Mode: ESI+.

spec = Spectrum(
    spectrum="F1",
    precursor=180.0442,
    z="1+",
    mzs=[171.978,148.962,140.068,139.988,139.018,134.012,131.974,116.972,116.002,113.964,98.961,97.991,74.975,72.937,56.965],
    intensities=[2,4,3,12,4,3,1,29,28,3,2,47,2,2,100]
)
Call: Reads as calcium adduct ion (CaC6H10N3O+). Observed at 7.0 min.

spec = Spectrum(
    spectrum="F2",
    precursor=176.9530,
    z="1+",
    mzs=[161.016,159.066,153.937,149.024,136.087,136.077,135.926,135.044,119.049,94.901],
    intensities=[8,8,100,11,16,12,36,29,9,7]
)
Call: Likely inorganic or metal-containing ion. Observed at 7.0 min.

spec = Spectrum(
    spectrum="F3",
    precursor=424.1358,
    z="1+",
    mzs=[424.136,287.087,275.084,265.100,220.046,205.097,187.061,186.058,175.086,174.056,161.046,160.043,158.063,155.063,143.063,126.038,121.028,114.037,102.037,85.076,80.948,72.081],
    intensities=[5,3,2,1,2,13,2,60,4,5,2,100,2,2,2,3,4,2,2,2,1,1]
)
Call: Ion C19H26N3O4S2+, likely [M+H]+ of C19H25N3O4S2; structure open. Likely class: Carboxylic acids and derivatives. Observed at 7.0 min.
Peak assignments: m/z 160.043 C6H10NO2S+ | m/z 186.058 C8H12NO2S+ | m/z 205.097 C11H13N2O2+ | m/z 424.136 precursor

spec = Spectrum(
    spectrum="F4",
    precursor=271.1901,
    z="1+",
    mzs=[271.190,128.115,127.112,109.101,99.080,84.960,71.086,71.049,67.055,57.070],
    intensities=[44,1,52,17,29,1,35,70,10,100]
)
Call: Tentative composition C15H27O4+. Observed at 7.0 min.
Peak assignments: m/z 57.070 C4H9+ | m/z 67.055 C5H7+ | m/z 71.049 C4H7O+ | m/z 71.086 C5H11+ | m/z 99.080 C6H11O+ | m/z 109.101 C8H13+ | m/z 127.112 C8H15O+ | m/z 271.190 precursor

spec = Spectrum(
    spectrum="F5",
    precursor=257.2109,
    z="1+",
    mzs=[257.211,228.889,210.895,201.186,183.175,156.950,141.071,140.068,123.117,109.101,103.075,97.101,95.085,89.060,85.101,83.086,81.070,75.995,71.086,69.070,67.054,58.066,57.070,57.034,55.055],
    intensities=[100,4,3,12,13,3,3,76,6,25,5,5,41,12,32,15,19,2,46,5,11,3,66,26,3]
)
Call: Probably MG 12:0, C15H30O4, as [M+H-H2O]+. Observed at 7.0 min.
Peak assignments: m/z 57.034 C3H5O+ | m/z 57.070 C4H9+ | m/z 67.054 C5H7+ | m/z 69.070 C5H9+ | m/z 71.086 C5H11+ | m/z 81.070 C6H9+ | m/z 83.086 C6H11+ | m/z 85.101 C6H13+ | m/z 95.085 C7H11+ | m/z 97.101 C7H13+ | m/z 103.075 C5H11O2+ | m/z 109.101 C8H13+ | m/z 123.117 C9H15+ | m/z 183.175 C12H23O+ (C3H6O2 lost) | m/z 201.186 C12H25O2+ (C3H4O lost) | m/z 257.211 precursor

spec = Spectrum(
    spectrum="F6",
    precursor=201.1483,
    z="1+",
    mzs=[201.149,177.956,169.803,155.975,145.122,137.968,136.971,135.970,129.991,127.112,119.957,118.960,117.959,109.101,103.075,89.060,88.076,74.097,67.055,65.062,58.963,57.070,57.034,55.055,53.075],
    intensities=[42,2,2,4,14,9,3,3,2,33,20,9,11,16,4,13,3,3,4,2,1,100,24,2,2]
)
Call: A weak lead: MG 8:0, C11H22O4, [M+H-H2O]+. Observed at 7.0 min.
Peak assignments: m/z 57.034 C3H5O+ | m/z 57.070 C4H9+ | m/z 67.055 C5H7+ | m/z 109.101 C8H13+ (C3H8O3 lost) | m/z 127.112 C8H15O+ (C3H6O2 lost) | m/z 145.122 C8H17O2+ (C3H4O lost) | m/z 201.149 precursor

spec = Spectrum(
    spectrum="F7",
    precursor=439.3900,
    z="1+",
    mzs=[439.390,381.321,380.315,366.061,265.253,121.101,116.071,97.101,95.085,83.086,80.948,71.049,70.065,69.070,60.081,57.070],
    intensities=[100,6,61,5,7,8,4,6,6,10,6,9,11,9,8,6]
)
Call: Ranked ion formulas (unconfirmed): C26H51N2O3+ 0.76. Top candidate: [M+H]+ of C26H50N2O3. Under C26H51N2O3+: main product ions: 380.315 C23H42NO3+, 265.253 C18H33O+, 121.101 C9H13+, 116.071 C5H10NO2+, 97.101 C7H13+, 95.085 C7H11+, 83.086 C6H11+, 71.049 C4H7O+, 70.065 C4H8N+, 69.070 C5H9+, 60.081 C3H10N+, 57.070 C4H9+. Observed at 7.0 min.

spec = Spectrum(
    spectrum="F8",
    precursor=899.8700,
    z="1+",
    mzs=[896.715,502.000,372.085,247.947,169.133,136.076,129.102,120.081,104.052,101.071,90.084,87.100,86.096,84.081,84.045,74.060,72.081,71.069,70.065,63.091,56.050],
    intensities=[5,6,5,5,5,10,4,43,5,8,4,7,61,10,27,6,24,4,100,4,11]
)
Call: Fragments with one fitting formula: 169.133 C9H17N2O+, 136.076 C8H10NO+, 120.081 C8H10N+, 101.071 C4H9N2O+, 86.096 C5H12N+, 84.081 C5H10N+, 84.045 C4H6NO+, 74.060 C3H8NO+, 72.081 C4H10N+, 70.065 C4H8N+, 56.050 C3H6N+. Possible markers: 120.081 (phenylalanine immonium), 86.096 (leucine or isoleucine immonium), 84.045 (glutamate or glutamine fragment). Observed at 7.0 min.

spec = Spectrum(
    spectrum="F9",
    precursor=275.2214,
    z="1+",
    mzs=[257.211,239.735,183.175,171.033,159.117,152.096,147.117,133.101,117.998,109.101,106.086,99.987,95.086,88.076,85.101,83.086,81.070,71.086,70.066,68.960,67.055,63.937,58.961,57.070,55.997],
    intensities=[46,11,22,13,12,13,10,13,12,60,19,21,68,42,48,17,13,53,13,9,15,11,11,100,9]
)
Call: Mass differences fit H2O to 257.211. Fragments with one fitting formula: 85.101 C6H13+, 83.086 C6H11+, 71.086 C5H11+, 70.066 C4H8N+, 67.055 C5H7+, 57.070 C4H9+. Observed at 7.1 min.

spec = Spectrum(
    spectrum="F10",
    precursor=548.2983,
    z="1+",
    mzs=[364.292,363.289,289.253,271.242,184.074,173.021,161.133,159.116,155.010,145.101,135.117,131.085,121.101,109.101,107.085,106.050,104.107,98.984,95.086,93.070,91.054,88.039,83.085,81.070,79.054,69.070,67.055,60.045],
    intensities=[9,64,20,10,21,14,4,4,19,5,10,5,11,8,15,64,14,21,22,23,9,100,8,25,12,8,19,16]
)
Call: A weak lead: LPS 20:3, C26H46NO9P, [M+H]+. Observed at 7.1 min.
Peak assignments: m/z 60.045 C2H6NO+ | m/z 67.055 C5H7+ | m/z 69.070 C5H9+ | m/z 79.054 C6H7+ | m/z 81.070 C6H9+ | m/z 83.085 C6H11+ | m/z 88.039 C3H6NO2+ | m/z 91.054 C7H7+ | m/z 93.070 C7H9+ | m/z 95.086 C7H11+ | m/z 98.984 H4O4P+ | m/z 104.107 C5H14NO+ | m/z 106.050 C3H8NO3+ | m/z 107.085 C8H11+ | m/z 109.101 C8H13+ | m/z 121.101 C9H13+ | m/z 131.085 C10H11+ | m/z 135.117 C10H15+ | m/z 145.101 C11H13+ | m/z 155.010 C3H8O5P+ | m/z 161.133 C12H17+ | m/z 173.021 C3H10O6P+ | m/z 184.074 C5H15NO4P+ | m/z 271.242 C20H31+ | m/z 289.253 C20H33O+ | m/z 363.289 C23H39O3+

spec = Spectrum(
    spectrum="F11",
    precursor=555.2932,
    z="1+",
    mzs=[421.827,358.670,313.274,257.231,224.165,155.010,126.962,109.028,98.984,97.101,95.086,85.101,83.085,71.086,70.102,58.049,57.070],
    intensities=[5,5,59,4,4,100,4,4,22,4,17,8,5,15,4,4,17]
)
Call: A weak lead: LPI 16:0, C25H49O12P, [M+H-H2O]+. Observed at 7.1 min.
Peak assignments: m/z 57.070 C4H9+ | m/z 71.086 C5H11+ | m/z 83.085 C6H11+ | m/z 85.101 C6H13+ | m/z 95.086 C7H11+ | m/z 97.101 C7H13+ | m/z 98.984 H4O4P+ | m/z 109.028 C6H5O2+ | m/z 155.010 C3H8O5P+ | m/z 313.274 C19H37O3+

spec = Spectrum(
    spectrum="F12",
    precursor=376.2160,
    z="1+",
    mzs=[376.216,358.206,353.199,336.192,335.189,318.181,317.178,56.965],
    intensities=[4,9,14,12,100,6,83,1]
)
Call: No annotation. Observed at 7.1 min.

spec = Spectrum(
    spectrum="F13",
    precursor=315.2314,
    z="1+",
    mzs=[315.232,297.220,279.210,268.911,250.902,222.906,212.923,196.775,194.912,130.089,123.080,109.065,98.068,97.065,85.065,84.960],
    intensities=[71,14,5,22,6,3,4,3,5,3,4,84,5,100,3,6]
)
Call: Composition C21H31O2+; not identified further. This scan alone may not settle the call. Observed at 7.1 min.
Peak assignments: m/z 97.065 C6H9O+ | m/z 109.065 C7H9O+ | m/z 123.080 C8H11O+ | m/z 279.210 C21H27+ (2 H2O lost) | m/z 315.232 precursor
Chance of each structure for C21H30O2 [M+H]+: progesterone, CC(=O)C1CCC2C3CCC4=CC(=O)CCC4(C)C3CCC12C, p=0.24 | CC=C1CC(O)C2(C)CCC3C(CCC4=CC(=O)CCC43C)C12, p=0.04 | C=COC1CCC2C3CCC4=CC(=O)CCC4(C)C3CCC12C, p=0.04 | something else, p=0.68

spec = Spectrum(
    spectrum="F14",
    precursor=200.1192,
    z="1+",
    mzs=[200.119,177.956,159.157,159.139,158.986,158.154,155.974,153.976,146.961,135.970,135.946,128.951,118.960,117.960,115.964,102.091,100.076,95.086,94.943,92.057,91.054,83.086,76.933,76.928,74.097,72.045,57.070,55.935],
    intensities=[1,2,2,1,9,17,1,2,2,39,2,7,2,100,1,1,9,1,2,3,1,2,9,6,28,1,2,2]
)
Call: Fragments with one fitting formula: 74.097 C4H12N+. Observed at 7.1 min.

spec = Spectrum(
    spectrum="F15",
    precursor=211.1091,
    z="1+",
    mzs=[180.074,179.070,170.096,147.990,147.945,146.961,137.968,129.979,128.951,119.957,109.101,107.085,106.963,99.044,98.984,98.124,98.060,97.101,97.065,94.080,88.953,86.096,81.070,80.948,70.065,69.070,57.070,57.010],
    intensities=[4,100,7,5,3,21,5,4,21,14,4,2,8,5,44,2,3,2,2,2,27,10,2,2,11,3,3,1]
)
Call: Fragments with one fitting formula: 86.096 C5H12N+, 70.065 C4H8N+. Observed at 7.1 min.

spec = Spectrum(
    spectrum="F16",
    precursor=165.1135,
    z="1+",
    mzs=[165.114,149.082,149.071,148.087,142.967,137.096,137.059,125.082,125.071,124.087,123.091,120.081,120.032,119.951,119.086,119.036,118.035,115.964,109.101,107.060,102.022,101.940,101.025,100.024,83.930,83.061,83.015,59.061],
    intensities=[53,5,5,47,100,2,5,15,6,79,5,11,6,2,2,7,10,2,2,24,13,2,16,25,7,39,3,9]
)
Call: Composition C8H13N4+; not identified further. Observed at 7.2 min.
Peak assignments: m/z 59.061 C2H7N2+ | m/z 83.061 C4H7N2+ (C4H6N2 lost) | m/z 107.060 C6H7N2+ (C2H6N2 lost) | m/z 123.091 C7H11N2+ (CH2N2 lost) | m/z 124.087 C6H10N3+ (C2H3N lost) | m/z 125.082 C5H9N4+ (C3H4 lost) | m/z 148.087 C8H10N3+ (NH3 lost) | m/z 149.082 C7H9N4+ (CH4 lost) | m/z 165.114 precursor

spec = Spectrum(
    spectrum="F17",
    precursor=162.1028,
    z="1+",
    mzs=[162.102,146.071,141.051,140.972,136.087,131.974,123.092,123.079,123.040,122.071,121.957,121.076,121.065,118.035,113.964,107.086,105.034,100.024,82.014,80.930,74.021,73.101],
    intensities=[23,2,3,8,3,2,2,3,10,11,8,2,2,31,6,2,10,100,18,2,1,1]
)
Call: Tentative composition C9H12N3+. The call may need more than this one scan. Much of the strong signal is not assigned to this ion. Observed at 7.3 min.

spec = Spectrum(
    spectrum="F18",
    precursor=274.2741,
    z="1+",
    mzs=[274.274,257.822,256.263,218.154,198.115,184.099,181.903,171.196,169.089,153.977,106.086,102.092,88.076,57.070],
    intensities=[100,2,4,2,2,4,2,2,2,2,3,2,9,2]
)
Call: Tentatively Lauryldiethanolamine, CCCCCCCCCCCCN(CCO)CCO or a related isomer (C16H35NO2, [M+H]+). Observed at 7.5 min.
Peak assignments: m/z 57.070 C4H9+ | m/z 88.076 C4H10NO+ | m/z 102.092 C5H12NO+ | m/z 106.086 C4H12NO2+ | m/z 256.263 C16H34NO+ (H2O lost) | m/z 274.274 precursor
Chance of each structure: Lauryldiethanolamine, CCCCCCCCCCCCN(CCO)CCO as [M+H]+, p=0.33 | Palmitic acid, CCCCCCCCCCCCCCCC(=O)O as [M+NH4]+, p=0.31 | something else, p=0.36

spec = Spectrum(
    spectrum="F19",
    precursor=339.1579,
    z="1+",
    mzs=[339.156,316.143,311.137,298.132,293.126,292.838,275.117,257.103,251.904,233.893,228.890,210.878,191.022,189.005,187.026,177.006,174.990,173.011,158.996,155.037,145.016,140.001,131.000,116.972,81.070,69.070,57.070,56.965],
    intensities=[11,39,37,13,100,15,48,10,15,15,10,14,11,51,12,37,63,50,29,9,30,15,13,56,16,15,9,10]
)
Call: Fragments with one fitting formula: 81.070 C6H9+, 69.070 C5H9+, 57.070 C4H9+. Observed at 7.5 min.

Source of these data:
Source given for the study: food fermentation metagenome
Mass spectrometer: Q Exactive
Preparation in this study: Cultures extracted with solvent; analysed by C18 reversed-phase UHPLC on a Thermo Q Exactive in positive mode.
Method: C18 RP-UHPLC positive, Q Exactive
Dataset: cheese cultures - Jan 2018
